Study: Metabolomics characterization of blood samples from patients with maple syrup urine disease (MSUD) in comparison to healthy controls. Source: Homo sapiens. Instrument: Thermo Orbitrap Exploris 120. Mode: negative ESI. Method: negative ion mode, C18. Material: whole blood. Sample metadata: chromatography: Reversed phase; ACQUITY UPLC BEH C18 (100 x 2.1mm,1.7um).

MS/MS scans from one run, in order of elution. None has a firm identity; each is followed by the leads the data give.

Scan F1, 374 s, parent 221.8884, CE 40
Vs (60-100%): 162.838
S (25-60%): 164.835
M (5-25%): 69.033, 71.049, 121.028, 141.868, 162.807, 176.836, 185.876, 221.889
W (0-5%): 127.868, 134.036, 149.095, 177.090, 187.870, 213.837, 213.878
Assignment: Reads as inorganic or metal-containing ion. (p = 0.80)

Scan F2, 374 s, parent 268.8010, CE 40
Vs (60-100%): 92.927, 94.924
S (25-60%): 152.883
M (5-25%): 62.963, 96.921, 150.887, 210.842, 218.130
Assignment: Reads as inorganic or metal-containing ion. (p = 0.80)

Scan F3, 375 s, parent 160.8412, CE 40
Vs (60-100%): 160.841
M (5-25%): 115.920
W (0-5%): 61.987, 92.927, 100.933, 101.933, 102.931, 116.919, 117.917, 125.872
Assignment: Reads as inorganic or metal-containing ion. (p = 0.80)

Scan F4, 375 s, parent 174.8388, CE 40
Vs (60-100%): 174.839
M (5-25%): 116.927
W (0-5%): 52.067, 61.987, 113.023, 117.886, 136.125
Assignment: Reads as inorganic or metal-containing ion. (p = 0.65)

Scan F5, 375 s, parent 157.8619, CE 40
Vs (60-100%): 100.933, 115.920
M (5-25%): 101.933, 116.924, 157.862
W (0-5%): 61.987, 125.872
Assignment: Reads as inorganic or metal-containing ion. (p = 0.80)

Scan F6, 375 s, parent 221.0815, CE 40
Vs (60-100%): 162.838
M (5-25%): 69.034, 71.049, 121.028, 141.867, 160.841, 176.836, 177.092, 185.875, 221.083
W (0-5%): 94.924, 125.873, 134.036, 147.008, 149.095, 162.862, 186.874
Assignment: Composition C12H13O4-; not identified further. Some main peaks are unassigned, so the spectrum may be mixed.

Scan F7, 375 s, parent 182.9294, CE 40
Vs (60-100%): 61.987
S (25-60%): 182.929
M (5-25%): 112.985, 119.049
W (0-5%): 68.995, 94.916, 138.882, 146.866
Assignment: Reads as inorganic or metal-containing ion. This scan alone may not settle the call. (p = 0.78)

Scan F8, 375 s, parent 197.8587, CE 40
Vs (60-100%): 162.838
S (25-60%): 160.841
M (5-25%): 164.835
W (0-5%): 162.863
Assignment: Reads as inorganic or metal-containing ion. (p = 0.80) The spectrum may be mixed.
